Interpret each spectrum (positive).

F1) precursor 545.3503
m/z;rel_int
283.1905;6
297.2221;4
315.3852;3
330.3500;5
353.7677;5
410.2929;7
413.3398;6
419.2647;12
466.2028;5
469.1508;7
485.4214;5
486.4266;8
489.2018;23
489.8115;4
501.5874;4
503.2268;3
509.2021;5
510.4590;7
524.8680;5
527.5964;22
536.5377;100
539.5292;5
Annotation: Ion formula probably C31H50N2O4P+. Another ion of the same compound would help confirm this. Some main peaks are unassigned, so the spectrum may be mixed. Elutes at 317 s.

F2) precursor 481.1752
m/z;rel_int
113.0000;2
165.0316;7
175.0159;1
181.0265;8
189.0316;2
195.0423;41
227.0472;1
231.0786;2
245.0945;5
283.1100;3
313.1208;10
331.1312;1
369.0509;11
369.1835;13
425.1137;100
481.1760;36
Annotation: Neutral losses: C4H8 to 425.1137. Candidate ion formulas, none certain: C20H35O9P2+, score 0.46; C25H31NaO6P+, score 0.21. Elutes at 297 s.

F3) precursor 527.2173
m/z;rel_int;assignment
101.0597;5;C5H9O2+
127.0157;75;C2H8O4P+
179.0472;11;C6H12O4P+
189.0315;27;C7H10O4P+
197.0578;17;C6H14O5P+
227.0685;100;C7H16O6P+
241.0631;27;C11H14O4P+
245.0943;61;C11H18O4P+
297.1255;2;
301.1567;3;
313.1562;1;
345.1472;3;
371.1995;1;
401.2097;88;C20H34O6P+ loss of C2H7O4P
527.2188;3;precursor
Annotation: C22H41O10P2+; most likely C22H40O10P2 as [M+H]+. No structure assigned. Elutes at 266 s.
Possible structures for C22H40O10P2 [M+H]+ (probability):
  COP(=O)(OC)OCC(CO)(CO)COP(=O)(OC)Oc1ccc(C(C)(C)C)cc1C(C)(C)C (in silico), p=14%
  none of these, p=86%

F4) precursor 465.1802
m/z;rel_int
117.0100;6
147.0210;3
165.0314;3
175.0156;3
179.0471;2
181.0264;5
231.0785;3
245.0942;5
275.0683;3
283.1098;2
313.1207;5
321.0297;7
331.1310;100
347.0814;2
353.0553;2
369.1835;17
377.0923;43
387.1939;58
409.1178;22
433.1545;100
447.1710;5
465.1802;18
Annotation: Neutral losses: CH4O to 433.1545, C4H8 to 409.1178. Candidate ion formulas, none certain: C20H35O8P2+, score 0.81. If right, neutral C20H34O8P2, [M+H]+. Under C20H35O8P2+: assigned ions: 447.1710 C20H33O7P2+, 433.1545 C19H31O7P2+, 409.1178 C16H27O8P2+, 377.0923 C15H23O7P2+, 369.1835 C19H30O5P+, 321.0297 C11H15O7P2+, 313.1207 C15H22O5P+, 245.0942 C11H18O4P+, 181.0264 C5H10O5P+. Elutes at 242 s.

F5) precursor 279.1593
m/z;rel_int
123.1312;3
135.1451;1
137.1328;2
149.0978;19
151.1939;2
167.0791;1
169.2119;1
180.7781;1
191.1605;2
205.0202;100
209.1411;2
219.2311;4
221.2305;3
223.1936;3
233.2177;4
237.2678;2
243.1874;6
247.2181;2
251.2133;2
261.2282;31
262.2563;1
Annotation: The ion is C16H23O4+. This scan alone may not settle the call. Some main peaks are unassigned, so the spectrum may be mixed. Elutes at 289 s.

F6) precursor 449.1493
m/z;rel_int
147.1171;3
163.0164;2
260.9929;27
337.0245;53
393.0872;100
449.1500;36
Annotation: Neutral losses: C4H8 to 393.0872. Candidate ion formulas, none certain: C20H25N4O6S+, score 0.53; C19H31O8P2+, score 0.34. If right, neutral C20H24N4O6S, [M+H]+. Under C20H25N4O6S+: peaks explained: 393.0872 C16H17N4O6S+, 337.0245 C12H9N4O6S+, 260.9929 C6H5N4O6S+. Elutes at 305 s.

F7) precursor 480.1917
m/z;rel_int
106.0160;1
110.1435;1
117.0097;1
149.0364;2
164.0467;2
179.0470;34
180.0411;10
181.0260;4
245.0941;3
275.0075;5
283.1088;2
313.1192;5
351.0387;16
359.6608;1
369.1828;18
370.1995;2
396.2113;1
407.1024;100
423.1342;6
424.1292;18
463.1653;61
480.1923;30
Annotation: Neutral losses: NH3 to 463.1653, C4H8 to 424.1292. Elutes at 259 s.

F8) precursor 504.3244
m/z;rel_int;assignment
217.1008;1;
319.1106;6;C17H20O4P+ loss of C12H27N
375.1731;100;C21H28O4P+ loss of C8H19N
431.2355;72;C25H36O4P+ loss of C4H11N
487.2986;20;C29H44O4P+ loss of NH3
Annotation: Ion formula probably C29H47NO4P+. Elutes at 299 s.
Possible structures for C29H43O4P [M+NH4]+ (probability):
  CC(C)(C)c1cc2c(c(C(C)(C)C)c1)OP(=O)(O)Oc1c(cc(C(C)(C)C)cc1C(C)(C)C)C2, p=47%
  none of these, p=53%

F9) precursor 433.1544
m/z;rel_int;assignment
117.0101;23;
147.0209;12;C5H8O3P+
147.1173;1;
165.0314;3;C5H10O4P+
175.0158;3;C6H8O4P+
227.0470;1;
231.0787;2;
241.0628;2;
244.9980;4;C5H11O7P2+ loss of C14H20
254.9834;1;
321.0295;24;C11H15O7P2+ loss of C8H16
332.1345;1;
347.0818;5;C14H21O6P2+ loss of C5H10O
377.0923;57;C15H23O7P2+ loss of C4H8
388.1961;1;
397.3032;1;
403.1449;1;
433.1545;100;precursor
Annotation: Ion formula probably C19H31O7P2+. Elutes at 259 s.
Possible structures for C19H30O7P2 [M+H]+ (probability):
  CC(C)(C)c1ccc(OP2(=O)OCC3(COP(=O)(O)C3)CO2)c(C(C)(C)C)c1 (in silico), p=16%
  none of these, p=84%

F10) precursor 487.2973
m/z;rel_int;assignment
263.0466;1;
319.1099;19;C17H20O4P+ loss of C12H24
375.1728;100;C21H28O4P+ loss of C8H16
431.2353;15;C25H36O4P+ loss of C4H8
Annotation: [M+H]+ of C29H43O4P; best candidate, uncertain: CC(C)(C)c1cc2c(c(C(C)(C)C)c1)OP(=O)(O)Oc1c(cc(C(C)(C)C)cc1C(C)(C)C)C2. Likely class: Organic phosphoric acids and derivatives. Elutes at 296 s.
Possible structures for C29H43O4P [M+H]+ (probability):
  CC(C)(C)c1cc2c(c(C(C)(C)C)c1)OP(=O)(O)Oc1c(cc(C(C)(C)C)cc1C(C)(C)C)C2, p=54%
  CC(C)(C)c1ccc2c(C(C)(C)C)c1Cc1c(C(C)(C)C)ccc(c1C(C)(C)C)OP(=O)(O)O2, p=4%
  COP1(=O)Oc2c(cc(C(C)(C)C)cc2C(C)(C)C)-c2cc(C(C)(C)C)cc(C(C)(C)C)c2O1, p=4%
  CC(C)(C)c1cc2c(c(C(C)(C)C)c1)Cc1c(cc(C(C)(C)C)cc1C(C)(C)C)OP(=O)(O)O2, p=4%
  none of these, p=34%

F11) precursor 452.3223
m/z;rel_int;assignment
101.0962;3;
107.0704;11;C4H11O3+
111.0442;8;C6H7O2+
145.1227;65;C8H17O2+
155.0707;64;C8H11O3+
157.0863;21;C8H13O3+
163.1333;100;C8H19O3+
173.0813;12;C8H13O4+
199.0971;2;
201.1128;3;
217.1077;37;C10H17O5+
255.1599;31;
261.1340;13;
273.1702;5;
317.1966;55;
331.1309;2;
332.1348;9;
378.0958;4;
388.1977;6;
395.1033;3;
396.1061;8;
434.1583;6;
Annotation: [M+NH4]+ of C22H42O8, probably Bis[2-(2-butoxyethoxy)ethyl] hexandioate, CCCCOCCOCCOC(=O)CCCCC(=O)OCCOCCOCCCC. Elutes at 292 s.
Possible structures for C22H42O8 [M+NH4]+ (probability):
  Bis[2-(2-butoxyethoxy)ethyl] hexandioate, CCCCOCCOCCOC(=O)CCCCC(=O)OCCOCCOCCCC, p=72%
  bis[2-[2-(2-methylpropoxy)ethoxy]ethyl] hexanedioate, CC(C)COCCOCCOC(=O)CCCCC(=O)OCCOCCOCC(C)C, p=7%
  bis[2-(2-butoxyethoxy)ethyl] 3-methylpentanedioate, CCCCOCCOCCOC(=O)CC(C)CC(=O)OCCOCCOCCCC, p=3%
  none of these, p=18%

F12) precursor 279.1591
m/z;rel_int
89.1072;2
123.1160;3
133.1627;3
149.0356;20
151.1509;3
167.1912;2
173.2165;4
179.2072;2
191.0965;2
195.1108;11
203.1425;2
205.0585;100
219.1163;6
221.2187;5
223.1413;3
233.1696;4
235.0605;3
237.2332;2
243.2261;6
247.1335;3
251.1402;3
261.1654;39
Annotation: The ion is C16H23O4+. This scan alone may not settle the call. Some main peaks are unassigned, so the spectrum may be mixed. Elutes at 226 s.

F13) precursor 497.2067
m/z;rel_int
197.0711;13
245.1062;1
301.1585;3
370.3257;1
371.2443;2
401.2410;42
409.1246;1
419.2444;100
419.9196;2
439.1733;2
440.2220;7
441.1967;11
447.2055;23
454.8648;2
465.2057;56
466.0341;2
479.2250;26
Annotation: Ion formula probably C25H30ClN6O3+. This scan alone may not settle the call. Some main peaks are unassigned, so the spectrum may be mixed. Elutes at 256 s.

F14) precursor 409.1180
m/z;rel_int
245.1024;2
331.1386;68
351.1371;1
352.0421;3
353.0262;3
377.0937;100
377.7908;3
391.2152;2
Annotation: Likely metal adduct ion. This scan alone may not settle the call. Elutes at 257 s.

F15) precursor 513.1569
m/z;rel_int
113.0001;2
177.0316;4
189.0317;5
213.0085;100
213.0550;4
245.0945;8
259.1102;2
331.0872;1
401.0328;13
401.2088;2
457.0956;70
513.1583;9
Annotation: Neutral losses: C4H8 to 457.0956. Candidate ion formulas, none certain: C25H32NaO6P2+, score 0.10. Elutes at 319 s.

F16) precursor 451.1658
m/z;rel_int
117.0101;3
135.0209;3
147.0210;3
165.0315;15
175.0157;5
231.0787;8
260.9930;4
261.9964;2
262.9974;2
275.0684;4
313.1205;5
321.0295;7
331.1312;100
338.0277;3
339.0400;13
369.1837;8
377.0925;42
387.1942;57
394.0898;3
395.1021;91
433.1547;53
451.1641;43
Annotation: Candidate ion formulas, none certain: C19H33O8P2+, score 0.24. Elutes at 303 s.

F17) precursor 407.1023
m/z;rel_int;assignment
112.9999;1;
141.0702;3;C11H9+
159.0806;1;
165.0314;6;C5H10O4P+
169.0765;1;
175.0156;1;
177.0314;11;C6H10O4P+
195.0421;2;
227.0474;2;
239.0472;9;C11H12O4P+ loss of C5H13O4P
275.0090;2;
283.1097;2;
351.0398;74;C12H17O8P2+ loss of C4H8
407.1027;100;precursor
Annotation: Ion formula probably C16H25O8P2+. Elutes at 265 s.
Possible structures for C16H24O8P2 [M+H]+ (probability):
  COP1(=O)OCC2(CO1)COP(=O)(Oc1ccc(C(C)(C)C)cc1)OC2 (in silico), p=14%
  none of these, p=86%

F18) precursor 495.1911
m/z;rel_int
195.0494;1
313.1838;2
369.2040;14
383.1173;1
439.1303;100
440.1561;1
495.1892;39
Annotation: Neutral losses: C4H8 to 439.1303. Candidate ion formulas, none certain: C22H31N4O7S+, score 0.14. Elutes at 254 s.

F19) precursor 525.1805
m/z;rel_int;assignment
141.0704;2;
147.1172;6;C11H15+
159.0809;2;
163.0159;2;
189.1645;1;
227.0473;2;
239.0472;7;C11H12O4P+
295.1105;1;
337.0246;53;C11H15O8P2+ loss of C14H20
413.0561;45;C17H19O8P2+ loss of C8H16
469.1183;100;C21H27O8P2+ loss of C4H8
525.1822;30;precursor
Annotation: Ion formula probably C25H35O8P2+. Elutes at 311 s.
Possible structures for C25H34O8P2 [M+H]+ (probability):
  CC(C)(C)c1ccc(OP2(=O)OCC3(COP(=O)(Oc4ccccc4)OC3)CO2)c(C(C)(C)C)c1 (in silico), p=13%
  none of these, p=87%

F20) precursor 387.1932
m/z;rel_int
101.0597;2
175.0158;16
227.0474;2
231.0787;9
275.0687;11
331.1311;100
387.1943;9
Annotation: Neutral losses: C4H8 to 331.1311. Candidate ion formulas, none certain: C19H32O6P+, score 0.61; C24H28NaO3+, score 0.10. Under C19H32O6P+: fragments: 331.1311 C15H24O6P+, 275.0687 C11H16O6P+, 231.0787 C10H16O4P+, 175.0158 C6H8O4P+. Elutes at 234 s.

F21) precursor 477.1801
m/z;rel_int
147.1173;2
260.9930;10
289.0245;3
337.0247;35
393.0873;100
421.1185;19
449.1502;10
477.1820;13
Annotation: Neutral losses: C4H8 to 421.1185. Candidate ion formulas, none certain: C22H29N4O6S+, score 0.44. Elutes at 277 s.

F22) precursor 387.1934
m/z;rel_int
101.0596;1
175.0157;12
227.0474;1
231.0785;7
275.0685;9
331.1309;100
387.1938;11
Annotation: Neutral losses: C4H8 to 331.1309. Candidate ion formulas, none certain: C19H32O6P+, score 0.60; C24H28NaO3+, score 0.10. Under C19H32O6P+: fragments: 331.1309 C15H24O6P+, 275.0685 C11H16O6P+, 231.0785 C10H16O4P+, 175.0157 C6H8O4P+. Elutes at 270 s.

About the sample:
Species: Homo sapiens
Instrument: LTQ Velos ETD
Method: lipidomics LC-MS/MS positive mode
Clinical group: reference population (no known metabolic disease)
Material: cerebrospinal fluid
Study: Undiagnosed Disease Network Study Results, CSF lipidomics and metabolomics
